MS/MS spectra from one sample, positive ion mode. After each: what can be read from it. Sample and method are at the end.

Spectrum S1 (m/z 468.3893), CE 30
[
m/z 89.060; abundance 100
m/z 133.086; abundance 77
m/z 88.112; abundance 55
m/z 283.175; abundance 46; id C12H27O7+
m/z 177.112; abundance 27
m/z 249.991; abundance 19
m/z 383.836; abundance 18
m/z 244.017; abundance 16
m/z 103.889; abundance 16
m/z 253.885; abundance 16
m/z 51.914; abundance 14
]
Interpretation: Best ion formula, uncertain: C24H54NO7+. Likely class: Organooxygen compounds. Retention 20.4 min.

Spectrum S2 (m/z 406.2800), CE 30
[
m/z 88.112; abundance 100; id C5H14N+
m/z 102.128; abundance 24; id C6H16N+
m/z 200.189; abundance 10
m/z 294.294; abundance 9
m/z 136.914; abundance 9
m/z 274.112; abundance 9
]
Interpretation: Best ion formula, uncertain: C20H40NO7+. This ion alone may not settle the call. The spectrum may be mixed. Retention 20.4 min.

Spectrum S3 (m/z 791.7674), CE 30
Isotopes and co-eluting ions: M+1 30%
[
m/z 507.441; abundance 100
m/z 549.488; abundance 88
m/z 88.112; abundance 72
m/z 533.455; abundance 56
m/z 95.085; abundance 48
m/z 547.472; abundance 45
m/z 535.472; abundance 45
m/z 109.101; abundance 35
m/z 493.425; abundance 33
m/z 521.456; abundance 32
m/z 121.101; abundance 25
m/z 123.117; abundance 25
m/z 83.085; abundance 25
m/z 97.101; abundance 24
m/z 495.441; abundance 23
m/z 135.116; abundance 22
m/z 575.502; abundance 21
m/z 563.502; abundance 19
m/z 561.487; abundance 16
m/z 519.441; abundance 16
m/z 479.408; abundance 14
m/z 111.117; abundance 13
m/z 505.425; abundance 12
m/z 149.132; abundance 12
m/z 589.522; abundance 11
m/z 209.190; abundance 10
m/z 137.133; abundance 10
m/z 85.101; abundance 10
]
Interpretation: Low-mass fragments fit 149.132 C11H17+, 135.116 C10H15+, 123.117 C9H15+, 121.101 C9H13+, 111.117 C8H15+, 109.101 C8H13+, 97.101 C7H13+, 95.085 C7H11+, 88.112 C5H14N+, 85.101 C6H13+, 83.085 C6H11+. No formula scored well. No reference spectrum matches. Retention 20.5 min.

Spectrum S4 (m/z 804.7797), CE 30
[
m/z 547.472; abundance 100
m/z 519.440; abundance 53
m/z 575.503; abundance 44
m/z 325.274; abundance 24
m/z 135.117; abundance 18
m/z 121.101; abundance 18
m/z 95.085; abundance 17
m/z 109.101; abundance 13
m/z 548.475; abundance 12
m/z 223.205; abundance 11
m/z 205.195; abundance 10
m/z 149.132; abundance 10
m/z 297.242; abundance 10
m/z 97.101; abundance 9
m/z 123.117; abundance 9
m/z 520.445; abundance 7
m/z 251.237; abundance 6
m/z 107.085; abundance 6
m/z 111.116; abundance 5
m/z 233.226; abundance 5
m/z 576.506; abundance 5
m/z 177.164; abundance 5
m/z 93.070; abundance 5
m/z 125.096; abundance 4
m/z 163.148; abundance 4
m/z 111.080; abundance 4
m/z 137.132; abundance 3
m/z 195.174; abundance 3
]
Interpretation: Low-mass fragments fit 149.132 C11H17+, 135.117 C10H15+, 123.117 C9H15+, 121.101 C9H13+, 111.116 C8H15+, 109.101 C8H13+, 107.085 C8H11+, 97.101 C7H13+, 95.085 C7H11+. No formula scored well. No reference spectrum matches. The spectrum may be mixed. Retention 20.5 min.

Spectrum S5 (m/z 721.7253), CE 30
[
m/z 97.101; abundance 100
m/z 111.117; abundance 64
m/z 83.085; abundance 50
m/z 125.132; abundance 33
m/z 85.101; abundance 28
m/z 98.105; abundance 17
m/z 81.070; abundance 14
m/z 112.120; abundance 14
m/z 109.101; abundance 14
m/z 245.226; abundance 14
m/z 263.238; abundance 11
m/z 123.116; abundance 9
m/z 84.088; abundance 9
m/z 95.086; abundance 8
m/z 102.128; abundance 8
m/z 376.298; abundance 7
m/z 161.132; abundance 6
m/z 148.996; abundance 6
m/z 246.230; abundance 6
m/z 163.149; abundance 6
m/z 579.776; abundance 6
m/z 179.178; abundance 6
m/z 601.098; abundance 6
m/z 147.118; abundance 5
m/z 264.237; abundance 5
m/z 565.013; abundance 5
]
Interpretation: Likely the lipid Cer 47:0;O3 (C47H95NO4, [M+H-H2O]+). What was isolated is the M+1 isotope of that ion. The spectrum may be mixed. Retention 20.5 min.

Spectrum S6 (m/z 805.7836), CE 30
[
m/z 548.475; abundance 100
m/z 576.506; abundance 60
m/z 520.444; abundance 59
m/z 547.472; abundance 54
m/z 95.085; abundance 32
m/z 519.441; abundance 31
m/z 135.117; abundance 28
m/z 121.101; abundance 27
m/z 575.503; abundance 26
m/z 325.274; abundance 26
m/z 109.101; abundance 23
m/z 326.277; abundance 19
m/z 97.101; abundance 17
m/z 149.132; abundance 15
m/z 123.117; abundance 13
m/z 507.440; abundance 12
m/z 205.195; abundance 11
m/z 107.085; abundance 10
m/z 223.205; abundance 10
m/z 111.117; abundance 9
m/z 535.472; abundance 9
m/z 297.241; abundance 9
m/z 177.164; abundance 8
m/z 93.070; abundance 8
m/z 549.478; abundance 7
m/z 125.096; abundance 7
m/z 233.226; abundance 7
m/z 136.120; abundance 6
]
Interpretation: Low-mass fragments fit 149.132 C11H17+, 135.117 C10H15+, 125.096 C8H13O+, 123.117 C9H15+, 121.101 C9H13+, 111.117 C8H15+, 109.101 C8H13+, 107.085 C8H11+, 97.101 C7H13+, 95.085 C7H11+, 93.070 C7H9+. No formula scored well. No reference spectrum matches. The spectrum may be mixed. Retention 20.5 min.

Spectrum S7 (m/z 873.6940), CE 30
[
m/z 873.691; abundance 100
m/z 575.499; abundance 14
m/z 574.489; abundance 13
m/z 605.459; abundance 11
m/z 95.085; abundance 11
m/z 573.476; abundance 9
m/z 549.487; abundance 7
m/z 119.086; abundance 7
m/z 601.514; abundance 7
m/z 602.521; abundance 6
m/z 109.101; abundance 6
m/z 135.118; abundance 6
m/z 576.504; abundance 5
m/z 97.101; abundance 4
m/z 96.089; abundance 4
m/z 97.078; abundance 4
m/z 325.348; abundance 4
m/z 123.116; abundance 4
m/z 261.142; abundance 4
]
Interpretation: Best ion formula, uncertain: C55H94NaO6+. This ion alone may not settle the call. The spectrum may be mixed. Retention 20.5 min.

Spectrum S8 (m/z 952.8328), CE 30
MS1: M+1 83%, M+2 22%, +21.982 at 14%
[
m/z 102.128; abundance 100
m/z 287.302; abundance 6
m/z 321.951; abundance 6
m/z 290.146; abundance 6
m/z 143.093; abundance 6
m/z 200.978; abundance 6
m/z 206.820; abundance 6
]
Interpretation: Best ion formula, uncertain: C61H110NO6+. Retention 20.5 min.

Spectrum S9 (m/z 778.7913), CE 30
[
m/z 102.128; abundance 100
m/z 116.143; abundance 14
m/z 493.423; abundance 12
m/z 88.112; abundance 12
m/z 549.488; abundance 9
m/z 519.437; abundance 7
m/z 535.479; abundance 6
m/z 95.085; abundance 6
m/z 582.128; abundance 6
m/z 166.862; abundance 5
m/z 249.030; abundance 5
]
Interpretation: Low-mass fragments fit 116.143 C7H18N+, 102.128 C6H16N+, 95.085 C7H11+, 88.112 C5H14N+. No formula scored well. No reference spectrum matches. The spectrum may be mixed. Retention 20.5 min.

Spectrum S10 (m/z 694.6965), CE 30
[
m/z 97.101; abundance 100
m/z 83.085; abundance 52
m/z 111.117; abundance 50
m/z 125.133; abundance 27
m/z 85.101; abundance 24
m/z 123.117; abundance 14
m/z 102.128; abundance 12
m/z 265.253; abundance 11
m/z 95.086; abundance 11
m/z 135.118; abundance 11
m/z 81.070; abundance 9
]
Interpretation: Best ion formula, uncertain: C45H90NO3+. What was isolated is the M+2 isotope of that ion. The spectrum may be mixed. Retention 20.5 min.

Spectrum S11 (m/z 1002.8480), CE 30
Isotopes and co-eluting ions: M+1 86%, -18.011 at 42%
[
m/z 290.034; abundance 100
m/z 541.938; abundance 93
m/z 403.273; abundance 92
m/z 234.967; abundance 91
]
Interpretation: Best ion formula, uncertain: C65H112NO6+. Retention 20.5 min.

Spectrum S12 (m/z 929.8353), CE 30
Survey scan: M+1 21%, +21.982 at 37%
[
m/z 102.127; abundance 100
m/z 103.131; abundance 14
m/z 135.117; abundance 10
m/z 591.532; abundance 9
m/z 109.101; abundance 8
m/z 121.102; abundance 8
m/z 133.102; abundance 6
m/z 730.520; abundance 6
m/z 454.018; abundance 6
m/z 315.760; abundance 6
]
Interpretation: Best ion formula, uncertain: C59H110NO6+. What was isolated is the M+1 isotope of that ion. Retention 20.5 min.

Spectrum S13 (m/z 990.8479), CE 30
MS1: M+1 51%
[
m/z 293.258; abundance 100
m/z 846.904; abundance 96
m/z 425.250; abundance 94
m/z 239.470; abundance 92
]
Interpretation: Best ion formula, uncertain: C64H112NO6+. This scan alone may not settle the call. Some main peaks are unassigned, so the spectrum may be mixed. Retention 20.5 min.

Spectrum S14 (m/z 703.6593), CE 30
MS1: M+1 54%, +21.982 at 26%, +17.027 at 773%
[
m/z 97.101; abundance 100; id C7H13+
m/z 111.116; abundance 72; id C8H15+
m/z 83.085; abundance 67; id C6H11+
m/z 125.132; abundance 33; id C9H17+
m/z 85.101; abundance 32; id C6H13+
m/z 245.227; abundance 23; id C18H29+
m/z 81.070; abundance 23; id C6H9+
m/z 89.060; abundance 22
m/z 263.237; abundance 22; id C18H31O+
m/z 95.086; abundance 21; id C7H11+
m/z 109.101; abundance 16; id C8H13+
m/z 147.117; abundance 15; id C11H15+
m/z 133.086; abundance 14
m/z 123.117; abundance 12; id C9H15+
m/z 175.148; abundance 10; id C13H19+
m/z 133.100; abundance 10; id C10H13+
m/z 163.149; abundance 9; id C12H19+
m/z 121.101; abundance 9; id C9H13+
m/z 476.854; abundance 8
m/z 276.968; abundance 7
m/z 135.117; abundance 7; id C10H15+
m/z 88.917; abundance 7
m/z 189.164; abundance 7; id C14H21+
m/z 161.132; abundance 7; id C12H17+
]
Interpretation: Best ion formula, uncertain: C46H87O4+. Retention 20.5 min.

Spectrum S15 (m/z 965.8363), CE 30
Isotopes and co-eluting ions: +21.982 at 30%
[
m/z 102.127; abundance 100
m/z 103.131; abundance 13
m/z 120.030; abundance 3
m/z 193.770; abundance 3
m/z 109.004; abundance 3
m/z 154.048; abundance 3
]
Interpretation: Best ion formula, uncertain: C62H110NO6+. What was isolated is the M+1 isotope of that ion. Retention 20.5 min.

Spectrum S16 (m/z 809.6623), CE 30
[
m/z 809.662; abundance 100; id C50H90NaO6+ precursor
m/z 537.479; abundance 18
m/z 95.085; abundance 16; id C7H11+
m/z 549.480; abundance 15
m/z 548.476; abundance 15
m/z 509.448; abundance 14
m/z 109.101; abundance 12; id C8H13+
m/z 121.101; abundance 11; id C9H13+
m/z 541.424; abundance 11; id C35H57O4+
m/z 536.476; abundance 10
m/z 538.479; abundance 10
m/z 569.455; abundance 10; id C37H61O4+
m/z 550.480; abundance 9
m/z 508.446; abundance 8
m/z 547.469; abundance 8; id C33H64NaO4+
m/z 123.117; abundance 7; id C9H15+
m/z 565.510; abundance 7
m/z 89.963; abundance 7
m/z 575.502; abundance 6; id C37H67O4+
m/z 111.117; abundance 6; id C8H15+
m/z 96.089; abundance 6
m/z 135.117; abundance 6; id C10H15+
m/z 97.101; abundance 5; id C7H13+
m/z 597.488; abundance 5; id C39H65O4+
m/z 325.274; abundance 4
m/z 564.503; abundance 4
m/z 578.519; abundance 4
m/z 98.105; abundance 4
]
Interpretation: Composition C50H90NaO6+; not identified further. Likely class: Glycerolipids. The spectrum may be mixed. Retention 20.5 min.

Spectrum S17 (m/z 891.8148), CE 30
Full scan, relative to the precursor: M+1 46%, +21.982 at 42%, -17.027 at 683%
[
m/z 102.128; abundance 100; id C6H16N+
m/z 103.131; abundance 12
m/z 287.237; abundance 9; id C20H31O+
m/z 95.086; abundance 8; id C7H11+
m/z 689.168; abundance 5
m/z 107.085; abundance 5; id C8H11+
m/z 639.332; abundance 4
m/z 206.867; abundance 4
m/z 186.789; abundance 4
m/z 511.275; abundance 4
m/z 577.518; abundance 4; id C37H69O4+
m/z 120.103; abundance 4
m/z 373.052; abundance 4
m/z 662.874; abundance 4
]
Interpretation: Best ion formula, uncertain: C55H107N2O6+. This ion alone may not settle the call. Retention 20.5 min.

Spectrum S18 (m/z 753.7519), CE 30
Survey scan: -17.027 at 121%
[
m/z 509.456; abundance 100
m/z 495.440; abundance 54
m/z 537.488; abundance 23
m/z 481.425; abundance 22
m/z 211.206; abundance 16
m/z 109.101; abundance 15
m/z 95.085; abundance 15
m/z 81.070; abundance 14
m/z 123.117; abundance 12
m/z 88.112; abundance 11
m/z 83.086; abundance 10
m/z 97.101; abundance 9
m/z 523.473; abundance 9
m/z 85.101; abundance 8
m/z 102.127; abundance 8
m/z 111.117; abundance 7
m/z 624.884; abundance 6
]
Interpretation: Best ion formula, uncertain: C48H98NO4+. What was isolated is the M+1 isotope of that ion. Retention 20.5 min.

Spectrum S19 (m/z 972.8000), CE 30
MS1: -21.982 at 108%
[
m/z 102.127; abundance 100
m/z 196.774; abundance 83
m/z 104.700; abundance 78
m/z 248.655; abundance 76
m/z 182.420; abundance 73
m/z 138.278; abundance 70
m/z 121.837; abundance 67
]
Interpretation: Best ion formula, uncertain: C63H106NO6+. Some main peaks are unassigned, so the spectrum may be mixed. Retention 20.5 min.

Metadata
MS platform: Thermo Orbitrap ID-X Tribrid
Method: positive mode lipidomics, C18
Run type: pooled QC
Sample: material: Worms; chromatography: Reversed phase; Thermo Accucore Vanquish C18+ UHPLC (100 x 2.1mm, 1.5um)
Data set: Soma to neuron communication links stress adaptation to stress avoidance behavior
